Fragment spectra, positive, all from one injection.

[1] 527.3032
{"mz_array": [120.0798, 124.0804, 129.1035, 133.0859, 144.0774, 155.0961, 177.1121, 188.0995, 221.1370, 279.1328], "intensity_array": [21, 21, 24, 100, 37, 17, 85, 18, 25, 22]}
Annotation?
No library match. Formula: undetermined. Fragments with one fitting formula: 133.0859 C6H13O3+, 120.0798 C8H10N+. Possible markers: 133.0859 (polyethylene glycol unit), 120.0798 (phenylalanine immonium). RT 4.8 min.

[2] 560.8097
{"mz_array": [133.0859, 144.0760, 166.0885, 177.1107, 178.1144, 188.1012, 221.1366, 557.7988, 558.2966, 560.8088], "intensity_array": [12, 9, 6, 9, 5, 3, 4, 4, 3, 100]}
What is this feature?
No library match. Formula: undetermined. Fragments with one fitting formula: 144.0760 C5H10N3O2+, 133.0859 C6H13O3+. Possible markers: 133.0859 (polyethylene glycol unit). RT 4.9 min.

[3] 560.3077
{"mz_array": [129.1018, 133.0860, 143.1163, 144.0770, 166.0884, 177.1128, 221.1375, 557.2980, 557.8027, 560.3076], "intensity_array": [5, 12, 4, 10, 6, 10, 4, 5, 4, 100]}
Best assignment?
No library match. Formula: undetermined. Fragments with one fitting formula: 133.0860 C6H13O3+. Possible markers: 133.0860 (polyethylene glycol unit). RT 4.9 min.

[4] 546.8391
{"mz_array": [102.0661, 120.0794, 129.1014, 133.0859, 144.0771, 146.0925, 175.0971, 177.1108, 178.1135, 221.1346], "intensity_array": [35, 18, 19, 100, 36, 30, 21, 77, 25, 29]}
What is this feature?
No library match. Formula: undetermined. Fragments with one fitting formula: 133.0859 C6H13O3+. Possible markers: 133.0859 (polyethylene glycol unit). RT 4.9 min.

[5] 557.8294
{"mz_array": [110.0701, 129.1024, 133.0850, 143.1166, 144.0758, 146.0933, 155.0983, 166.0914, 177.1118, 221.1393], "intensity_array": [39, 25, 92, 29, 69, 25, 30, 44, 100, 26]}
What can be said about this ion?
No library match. Formula: undetermined. Fragments with one fitting formula: 144.0758 C5H10N3O2+, 129.1024 C6H13N2O+, 110.0701 C5H8N3+. Possible markers: 110.0701 (histidine immonium). RT 4.9 min.

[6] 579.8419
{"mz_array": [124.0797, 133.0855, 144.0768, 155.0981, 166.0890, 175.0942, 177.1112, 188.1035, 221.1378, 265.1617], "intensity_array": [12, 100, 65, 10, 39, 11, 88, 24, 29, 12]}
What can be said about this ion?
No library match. Formula: undetermined. RT 4.9 min.

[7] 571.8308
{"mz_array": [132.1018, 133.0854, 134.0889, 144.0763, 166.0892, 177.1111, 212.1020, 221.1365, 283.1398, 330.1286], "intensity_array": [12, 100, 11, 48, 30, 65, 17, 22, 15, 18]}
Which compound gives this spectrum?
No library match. Formula: undetermined. Fragments with one fitting formula: 132.1018 C6H14NO2+. RT 4.9 min.

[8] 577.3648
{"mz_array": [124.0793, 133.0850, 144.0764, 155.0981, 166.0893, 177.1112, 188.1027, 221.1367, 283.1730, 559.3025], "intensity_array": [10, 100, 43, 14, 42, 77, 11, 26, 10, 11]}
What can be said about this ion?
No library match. Formula: undetermined. RT 4.9 min.

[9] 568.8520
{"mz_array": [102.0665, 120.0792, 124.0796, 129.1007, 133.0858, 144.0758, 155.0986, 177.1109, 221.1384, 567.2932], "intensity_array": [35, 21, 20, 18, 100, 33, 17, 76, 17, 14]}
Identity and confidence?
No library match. Formula: undetermined. Fragments with one fitting formula: 144.0758 C5H10N3O2+, 133.0858 C6H13O3+. Possible markers: 133.0858 (polyethylene glycol unit). RT 4.9 min.

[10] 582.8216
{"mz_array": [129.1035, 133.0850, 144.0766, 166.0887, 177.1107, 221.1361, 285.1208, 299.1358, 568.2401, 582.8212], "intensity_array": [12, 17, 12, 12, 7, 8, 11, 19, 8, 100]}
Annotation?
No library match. Formula: undetermined. RT 5.0 min.

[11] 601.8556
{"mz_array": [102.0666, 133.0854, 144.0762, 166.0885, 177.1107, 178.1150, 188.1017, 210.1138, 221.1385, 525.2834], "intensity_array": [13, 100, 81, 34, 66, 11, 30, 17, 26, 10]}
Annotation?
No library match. Formula: undetermined. Fragments with one fitting formula: 144.0762 C5H10N3O2+. RT 5.0 min.

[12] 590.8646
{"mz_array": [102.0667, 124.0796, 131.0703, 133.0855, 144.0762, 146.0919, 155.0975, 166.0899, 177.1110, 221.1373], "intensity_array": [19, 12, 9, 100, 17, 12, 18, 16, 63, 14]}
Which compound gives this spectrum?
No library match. Formula: undetermined. Fragments with one fitting formula: 146.0919 C5H12N3O2+, 144.0762 C5H10N3O2+, 131.0703 C6H11O3+. RT 5.0 min.

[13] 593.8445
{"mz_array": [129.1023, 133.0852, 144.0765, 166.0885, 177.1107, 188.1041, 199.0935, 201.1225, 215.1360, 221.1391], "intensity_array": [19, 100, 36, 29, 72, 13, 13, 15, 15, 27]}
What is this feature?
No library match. Formula: undetermined. Fragments with one fitting formula: 129.1023 C6H13N2O+. RT 5.0 min.

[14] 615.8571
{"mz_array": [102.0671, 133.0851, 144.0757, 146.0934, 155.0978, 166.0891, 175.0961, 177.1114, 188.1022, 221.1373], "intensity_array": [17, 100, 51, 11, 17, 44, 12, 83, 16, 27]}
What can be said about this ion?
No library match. Formula: undetermined. Fragments with one fitting formula: 144.0757 C5H10N3O2+. RT 5.0 min.

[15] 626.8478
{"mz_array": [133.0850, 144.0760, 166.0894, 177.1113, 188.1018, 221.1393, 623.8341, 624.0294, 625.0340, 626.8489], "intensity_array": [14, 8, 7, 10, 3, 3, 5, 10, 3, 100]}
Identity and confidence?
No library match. Formula: undetermined. Fragments with one fitting formula: 144.0760 C5H10N3O2+. RT 5.0 min.

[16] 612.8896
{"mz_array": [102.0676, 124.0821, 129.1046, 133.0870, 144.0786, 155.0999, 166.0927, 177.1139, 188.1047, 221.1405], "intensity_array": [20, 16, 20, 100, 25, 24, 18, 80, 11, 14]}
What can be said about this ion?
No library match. Formula: undetermined. RT 5.1 min.

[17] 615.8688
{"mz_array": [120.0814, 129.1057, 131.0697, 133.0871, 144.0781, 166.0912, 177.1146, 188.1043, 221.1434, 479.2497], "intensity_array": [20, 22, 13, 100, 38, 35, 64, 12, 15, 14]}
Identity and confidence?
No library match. Formula: undetermined. Fragments with one fitting formula: 120.0814 C8H10N+. Possible markers: 120.0814 (phenylalanine immonium). RT 5.1 min.

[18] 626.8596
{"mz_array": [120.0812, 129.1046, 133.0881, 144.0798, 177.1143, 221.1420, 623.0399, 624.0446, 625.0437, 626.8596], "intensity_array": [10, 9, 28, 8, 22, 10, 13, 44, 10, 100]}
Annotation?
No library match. Formula: undetermined. Fragments with one fitting formula: 144.0798 C10H10N+, 120.0812 C8H10N+. Possible markers: 120.0812 (phenylalanine immonium). RT 5.1 min.

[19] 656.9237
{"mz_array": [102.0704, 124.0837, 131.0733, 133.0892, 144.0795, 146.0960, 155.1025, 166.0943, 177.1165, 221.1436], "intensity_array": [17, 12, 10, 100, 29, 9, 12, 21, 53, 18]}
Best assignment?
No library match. Formula: undetermined. Fragments with one fitting formula: 146.0960 C10H12N+, 144.0795 C10H10N+. RT 5.1 min.

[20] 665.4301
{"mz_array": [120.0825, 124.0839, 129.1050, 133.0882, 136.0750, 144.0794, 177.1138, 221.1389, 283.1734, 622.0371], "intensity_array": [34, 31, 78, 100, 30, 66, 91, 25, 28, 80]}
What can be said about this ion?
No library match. Formula: undetermined. RT 5.2 min.

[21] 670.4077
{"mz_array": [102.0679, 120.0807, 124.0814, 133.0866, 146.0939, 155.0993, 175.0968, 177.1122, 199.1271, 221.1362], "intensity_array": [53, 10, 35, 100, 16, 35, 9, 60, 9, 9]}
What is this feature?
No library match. Formula: undetermined. Fragments with one fitting formula: 120.0807 C8H10N+. RT 5.2 min.

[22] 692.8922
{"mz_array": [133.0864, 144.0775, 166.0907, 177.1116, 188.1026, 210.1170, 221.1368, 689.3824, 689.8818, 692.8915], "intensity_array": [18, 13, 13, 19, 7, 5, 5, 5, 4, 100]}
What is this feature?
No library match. Formula: undetermined. Fragments with one fitting formula: 133.0864 C6H13O3+. Possible markers: 133.0864 (polyethylene glycol unit). RT 5.2 min.

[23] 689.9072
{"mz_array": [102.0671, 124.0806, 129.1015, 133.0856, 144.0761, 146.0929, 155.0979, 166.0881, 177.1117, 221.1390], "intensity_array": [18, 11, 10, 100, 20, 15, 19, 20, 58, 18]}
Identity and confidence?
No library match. Formula: undetermined. Fragments with one fitting formula: 144.0761 C5H10N3O2+. RT 5.2 min.

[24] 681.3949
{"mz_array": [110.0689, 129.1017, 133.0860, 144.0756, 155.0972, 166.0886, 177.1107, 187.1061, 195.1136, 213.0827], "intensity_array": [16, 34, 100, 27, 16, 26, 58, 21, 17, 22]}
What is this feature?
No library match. Formula: undetermined. Fragments with one fitting formula: 144.0756 C5H10N3O2+, 133.0860 C6H13O3+. Possible markers: 133.0860 (polyethylene glycol unit). RT 5.2 min.

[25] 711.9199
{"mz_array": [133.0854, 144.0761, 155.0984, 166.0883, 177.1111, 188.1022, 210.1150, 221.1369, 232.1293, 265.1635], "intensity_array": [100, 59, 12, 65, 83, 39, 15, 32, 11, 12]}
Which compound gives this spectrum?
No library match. Formula: undetermined. Fragments with one fitting formula: 144.0761 C5H10N3O2+. RT 5.2 min.

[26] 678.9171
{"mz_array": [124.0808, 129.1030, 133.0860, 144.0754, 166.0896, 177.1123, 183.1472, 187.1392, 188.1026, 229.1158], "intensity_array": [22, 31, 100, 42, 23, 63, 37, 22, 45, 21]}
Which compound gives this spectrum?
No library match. Formula: undetermined. Fragments with one fitting formula: 144.0754 C5H10N3O2+, 133.0860 C6H13O3+. Possible markers: 133.0860 (polyethylene glycol unit). RT 5.2 min.

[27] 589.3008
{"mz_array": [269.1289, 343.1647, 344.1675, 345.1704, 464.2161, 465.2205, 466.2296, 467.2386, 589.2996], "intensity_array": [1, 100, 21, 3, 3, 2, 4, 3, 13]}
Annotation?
[M+H]+ of C33H40N4O6; best candidate, uncertain: C=CC1=C(C)C(CC2=NC(=Cc3[nH]c(CC4NC(=O)C(C)=C4CC)c(C)c3CCC(=O)O)C(CCC(=O)O)=C2C)NC1=O. Likely class: Tetrapyrroles and derivatives. RT 5.2 min.
Peak formulas, by exact mass: 589.2996 precursor; 343.1647 C19H23N2O4+
Candidates for C33H40N4O6 [M+H]+, with the chance of each: 0.59 C=CC1=C(C)C(CC2=NC(=Cc3[nH]c(CC4NC(=O)C(C)=C4CC)c(C)c3CCC(=O)O)C(CCC(=O)O)=C2C)NC1=O; 0.41 other

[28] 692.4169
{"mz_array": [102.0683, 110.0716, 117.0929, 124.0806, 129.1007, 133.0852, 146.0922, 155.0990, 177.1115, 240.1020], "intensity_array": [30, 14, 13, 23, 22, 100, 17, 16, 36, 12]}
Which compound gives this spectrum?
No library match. Formula: undetermined. RT 5.2 min.

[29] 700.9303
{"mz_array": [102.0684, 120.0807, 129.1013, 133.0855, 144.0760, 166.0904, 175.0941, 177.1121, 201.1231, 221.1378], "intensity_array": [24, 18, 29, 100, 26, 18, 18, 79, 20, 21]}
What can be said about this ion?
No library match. Formula: undetermined. Fragments with one fitting formula: 144.0760 C5H10N3O2+, 120.0807 C8H10N+. Possible markers: 120.0807 (phenylalanine immonium). RT 5.3 min.

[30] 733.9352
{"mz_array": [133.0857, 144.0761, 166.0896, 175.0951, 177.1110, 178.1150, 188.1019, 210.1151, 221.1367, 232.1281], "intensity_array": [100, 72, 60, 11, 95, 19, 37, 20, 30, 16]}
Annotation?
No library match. Formula: undetermined. Fragments with one fitting formula: 144.0761 C5H10N3O2+, 133.0857 C6H13O3+. Possible markers: 133.0857 (polyethylene glycol unit). RT 5.3 min.

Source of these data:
Species: Homo sapiens
Instrument: maXis
This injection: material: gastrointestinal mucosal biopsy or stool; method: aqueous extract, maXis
Data set: Human dataset
Keywords: Human, Gastrointestinal tract
Repository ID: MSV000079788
